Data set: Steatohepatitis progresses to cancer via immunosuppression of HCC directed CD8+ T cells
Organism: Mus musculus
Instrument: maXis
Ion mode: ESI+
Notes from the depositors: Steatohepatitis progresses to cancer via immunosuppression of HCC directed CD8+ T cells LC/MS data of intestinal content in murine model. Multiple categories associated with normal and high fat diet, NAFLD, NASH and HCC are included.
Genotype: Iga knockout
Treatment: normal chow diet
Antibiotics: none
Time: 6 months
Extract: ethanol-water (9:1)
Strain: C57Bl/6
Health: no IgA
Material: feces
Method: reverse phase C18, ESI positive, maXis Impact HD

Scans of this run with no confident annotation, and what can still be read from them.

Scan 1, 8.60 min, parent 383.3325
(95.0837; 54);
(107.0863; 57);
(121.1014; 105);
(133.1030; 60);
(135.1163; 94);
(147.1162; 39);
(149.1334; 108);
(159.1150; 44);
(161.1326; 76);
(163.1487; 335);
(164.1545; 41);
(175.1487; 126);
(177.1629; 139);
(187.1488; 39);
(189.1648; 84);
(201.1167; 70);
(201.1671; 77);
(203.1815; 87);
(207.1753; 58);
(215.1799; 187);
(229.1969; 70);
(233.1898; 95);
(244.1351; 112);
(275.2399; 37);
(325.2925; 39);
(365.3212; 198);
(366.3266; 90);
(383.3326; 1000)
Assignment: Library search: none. No confident formula. Neutral losses: H2O to 365.3212. Fragments with one fitting formula: 161.1326 C12H17+, 147.1162 C11H15+, 135.1163 C10H15+, 121.1014 C9H13+.

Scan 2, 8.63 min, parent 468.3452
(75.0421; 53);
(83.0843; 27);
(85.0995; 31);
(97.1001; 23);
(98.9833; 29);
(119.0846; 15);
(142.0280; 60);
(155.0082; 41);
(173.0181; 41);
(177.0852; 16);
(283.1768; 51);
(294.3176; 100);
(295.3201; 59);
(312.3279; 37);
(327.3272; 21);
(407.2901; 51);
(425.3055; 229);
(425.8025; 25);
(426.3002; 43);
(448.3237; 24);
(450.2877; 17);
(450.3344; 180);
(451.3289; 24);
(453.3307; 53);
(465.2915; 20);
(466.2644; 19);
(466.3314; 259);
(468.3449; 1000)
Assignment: Composition C23H51NO6P+; not identified further. This scan alone may not settle the call.

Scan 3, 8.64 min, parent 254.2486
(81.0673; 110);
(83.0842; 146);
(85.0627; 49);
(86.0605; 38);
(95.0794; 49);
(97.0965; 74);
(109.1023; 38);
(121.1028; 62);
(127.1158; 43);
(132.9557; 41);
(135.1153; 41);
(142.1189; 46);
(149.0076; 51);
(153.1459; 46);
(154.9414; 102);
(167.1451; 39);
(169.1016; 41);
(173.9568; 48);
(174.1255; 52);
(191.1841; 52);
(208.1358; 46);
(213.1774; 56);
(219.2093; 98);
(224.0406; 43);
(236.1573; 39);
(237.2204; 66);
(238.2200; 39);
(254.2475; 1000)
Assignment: Tentative composition C16H32NO+.

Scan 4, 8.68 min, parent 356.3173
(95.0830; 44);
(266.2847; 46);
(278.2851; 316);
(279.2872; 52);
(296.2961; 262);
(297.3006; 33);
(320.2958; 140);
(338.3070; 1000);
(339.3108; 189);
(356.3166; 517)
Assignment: Tentative composition C21H42NO3+. This scan alone may not settle the call.

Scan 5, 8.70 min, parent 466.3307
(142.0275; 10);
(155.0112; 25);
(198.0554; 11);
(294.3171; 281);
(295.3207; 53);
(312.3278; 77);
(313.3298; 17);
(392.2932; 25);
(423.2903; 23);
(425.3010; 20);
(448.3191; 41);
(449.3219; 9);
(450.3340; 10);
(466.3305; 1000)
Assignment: Composition C23H49NO6P+; not identified further. This scan alone may not settle the call.

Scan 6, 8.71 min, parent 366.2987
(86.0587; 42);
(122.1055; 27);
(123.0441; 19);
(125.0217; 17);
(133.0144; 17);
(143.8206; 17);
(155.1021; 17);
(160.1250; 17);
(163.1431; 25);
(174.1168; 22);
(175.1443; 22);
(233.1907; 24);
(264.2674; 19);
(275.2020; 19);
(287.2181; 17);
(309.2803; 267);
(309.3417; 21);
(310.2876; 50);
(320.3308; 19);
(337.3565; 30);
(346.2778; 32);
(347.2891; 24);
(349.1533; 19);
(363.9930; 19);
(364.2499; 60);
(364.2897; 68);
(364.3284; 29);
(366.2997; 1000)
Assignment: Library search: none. No confident formula. Fragments with one fitting formula: 123.0441 C7H7O2+.

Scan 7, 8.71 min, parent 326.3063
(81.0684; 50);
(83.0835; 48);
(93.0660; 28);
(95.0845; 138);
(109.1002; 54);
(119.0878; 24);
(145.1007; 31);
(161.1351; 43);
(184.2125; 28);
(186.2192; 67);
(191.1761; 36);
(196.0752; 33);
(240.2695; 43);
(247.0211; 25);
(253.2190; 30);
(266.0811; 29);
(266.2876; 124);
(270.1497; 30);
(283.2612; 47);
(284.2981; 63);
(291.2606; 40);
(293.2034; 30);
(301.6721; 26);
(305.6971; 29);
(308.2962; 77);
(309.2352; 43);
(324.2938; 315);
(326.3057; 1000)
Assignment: Composition C20H40NO2+; not identified further.

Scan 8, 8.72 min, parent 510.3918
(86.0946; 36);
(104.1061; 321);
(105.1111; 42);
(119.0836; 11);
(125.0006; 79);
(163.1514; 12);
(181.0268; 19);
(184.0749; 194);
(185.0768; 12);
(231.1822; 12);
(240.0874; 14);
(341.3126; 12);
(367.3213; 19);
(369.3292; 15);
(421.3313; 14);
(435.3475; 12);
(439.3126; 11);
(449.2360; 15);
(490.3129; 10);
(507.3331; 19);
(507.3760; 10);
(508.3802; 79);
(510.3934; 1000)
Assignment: Composition C26H57NO6P+; not identified further. This scan alone may not settle the call.

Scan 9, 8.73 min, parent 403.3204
(81.0659; 49);
(83.0858; 75) <C6H11+>;
(107.0850; 60) <C8H11+>;
(109.1011; 53) <C8H13+>;
(131.0891; 55);
(145.0993; 61);
(149.1332; 54) <C11H17+>;
(153.0644; 48);
(161.1311; 113);
(175.1169; 54);
(175.1483; 81) <C13H19+>;
(189.1636; 61) <C14H21+>;
(215.1804; 61);
(223.1711; 87);
(229.1903; 52);
(257.2302; 49);
(275.2085; 84);
(292.1332; 51);
(301.2951; 98);
(321.2570; 71) <C24H33+>;
(339.2757; 131);
(357.2737; 49);
(385.3099; 1000) <C26H41O2+>;
(386.3178; 300) <C26H42O2+•>;
(392.2970; 66);
(401.3280; 72);
(401.3873; 213);
(403.3152; 140) <precursor>
Assignment: Tentative composition C26H43O3+.

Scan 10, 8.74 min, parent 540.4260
(123.1187; 118);
(131.0720; 35);
(283.2659; 238);
(284.2649; 31);
(313.2758; 37);
(340.3220; 742) <C21H42NO2+>;
(341.3257; 98);
(366.3360; 44) <C23H44NO2+>;
(478.2346; 32);
(537.2466; 123);
(538.2588; 53);
(540.4277; 1000) <precursor>
Assignment: Tentative composition C31H58NO6+. This scan alone may not settle the call.

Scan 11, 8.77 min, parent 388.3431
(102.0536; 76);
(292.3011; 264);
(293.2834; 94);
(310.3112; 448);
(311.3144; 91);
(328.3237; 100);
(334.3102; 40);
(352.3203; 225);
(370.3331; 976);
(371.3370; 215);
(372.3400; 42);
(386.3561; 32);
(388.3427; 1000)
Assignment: Tentative composition C22H46NO4+. This scan alone may not settle the call.

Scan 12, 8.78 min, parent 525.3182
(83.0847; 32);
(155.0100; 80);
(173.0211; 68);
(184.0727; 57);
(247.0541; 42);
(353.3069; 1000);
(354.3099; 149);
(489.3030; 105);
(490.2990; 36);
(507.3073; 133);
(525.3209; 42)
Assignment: Tentative composition C25H50O9P+.

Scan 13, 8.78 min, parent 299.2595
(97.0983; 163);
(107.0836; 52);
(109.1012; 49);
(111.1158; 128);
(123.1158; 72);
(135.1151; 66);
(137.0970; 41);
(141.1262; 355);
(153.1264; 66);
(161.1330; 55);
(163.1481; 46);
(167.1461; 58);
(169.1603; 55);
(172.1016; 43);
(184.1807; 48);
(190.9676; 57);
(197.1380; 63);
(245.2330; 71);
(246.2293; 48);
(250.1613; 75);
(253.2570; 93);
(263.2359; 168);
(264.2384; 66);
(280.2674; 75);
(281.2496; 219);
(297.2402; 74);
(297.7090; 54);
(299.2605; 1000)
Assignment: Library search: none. No confident formula. Neutral losses: 2 H2O to 263.2359. Fragments with one fitting formula: 109.1012 C8H13+.

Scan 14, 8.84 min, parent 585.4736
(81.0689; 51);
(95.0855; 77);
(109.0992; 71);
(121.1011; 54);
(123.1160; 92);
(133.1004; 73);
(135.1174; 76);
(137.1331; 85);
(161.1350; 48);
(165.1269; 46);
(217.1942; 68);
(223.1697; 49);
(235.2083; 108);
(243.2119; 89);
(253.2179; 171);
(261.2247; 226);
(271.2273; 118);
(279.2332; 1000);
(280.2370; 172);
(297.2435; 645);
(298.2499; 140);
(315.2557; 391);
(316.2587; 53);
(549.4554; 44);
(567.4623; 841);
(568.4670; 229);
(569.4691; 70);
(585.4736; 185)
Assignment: Tentative composition C34H65O7+. This scan alone may not settle the call.

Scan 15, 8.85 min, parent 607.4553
(165.0929; 22);
(293.2083; 11) <C16H30NaO3+>;
(337.2365; 141) <C20H33O4+>;
(338.2401; 21);
(605.4275; 6);
(607.4552; 1000) <precursor>
Assignment: Tentative composition C34H64NaO7+.

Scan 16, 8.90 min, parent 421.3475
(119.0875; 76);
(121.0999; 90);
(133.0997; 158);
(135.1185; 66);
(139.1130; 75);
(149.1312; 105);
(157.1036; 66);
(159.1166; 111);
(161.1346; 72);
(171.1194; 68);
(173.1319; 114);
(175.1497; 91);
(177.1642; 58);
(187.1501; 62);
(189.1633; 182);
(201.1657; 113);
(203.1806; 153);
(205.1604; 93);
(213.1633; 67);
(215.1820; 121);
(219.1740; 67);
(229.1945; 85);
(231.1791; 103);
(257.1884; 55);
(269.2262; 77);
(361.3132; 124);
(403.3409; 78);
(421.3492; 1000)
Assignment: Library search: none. No confident formula. Fragments with one fitting formula: 173.1319 C13H17+, 159.1166 C12H15+.

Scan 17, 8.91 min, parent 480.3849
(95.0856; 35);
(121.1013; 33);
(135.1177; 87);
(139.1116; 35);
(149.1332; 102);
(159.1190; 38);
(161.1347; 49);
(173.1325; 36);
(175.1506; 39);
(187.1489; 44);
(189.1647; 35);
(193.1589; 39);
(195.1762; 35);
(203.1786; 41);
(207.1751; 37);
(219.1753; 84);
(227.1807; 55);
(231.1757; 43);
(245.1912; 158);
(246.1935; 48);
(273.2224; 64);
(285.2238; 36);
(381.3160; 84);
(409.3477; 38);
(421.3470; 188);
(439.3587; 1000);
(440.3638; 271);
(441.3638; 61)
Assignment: Tentative composition C32H50NO2+. This ion alone may not settle the call.

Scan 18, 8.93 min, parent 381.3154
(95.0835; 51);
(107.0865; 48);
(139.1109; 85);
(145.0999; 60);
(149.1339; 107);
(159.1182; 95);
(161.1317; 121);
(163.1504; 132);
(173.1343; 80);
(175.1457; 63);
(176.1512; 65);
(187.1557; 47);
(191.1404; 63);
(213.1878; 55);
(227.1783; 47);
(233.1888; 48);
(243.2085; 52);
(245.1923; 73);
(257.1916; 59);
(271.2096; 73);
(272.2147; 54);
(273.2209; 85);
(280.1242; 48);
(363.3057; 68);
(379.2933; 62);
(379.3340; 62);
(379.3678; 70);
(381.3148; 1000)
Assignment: Tentative composition C27H41O+. This scan alone may not settle the call.

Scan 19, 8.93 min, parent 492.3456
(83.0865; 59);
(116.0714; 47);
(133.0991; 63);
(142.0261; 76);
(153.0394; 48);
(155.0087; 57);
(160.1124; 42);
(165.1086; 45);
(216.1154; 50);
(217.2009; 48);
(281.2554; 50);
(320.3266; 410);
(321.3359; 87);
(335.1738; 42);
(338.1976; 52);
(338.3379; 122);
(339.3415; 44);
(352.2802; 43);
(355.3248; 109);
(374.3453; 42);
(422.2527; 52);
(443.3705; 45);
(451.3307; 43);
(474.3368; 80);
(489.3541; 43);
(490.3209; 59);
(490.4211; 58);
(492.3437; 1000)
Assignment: Tentative composition C25H51NO6P+. This scan alone may not settle the call.
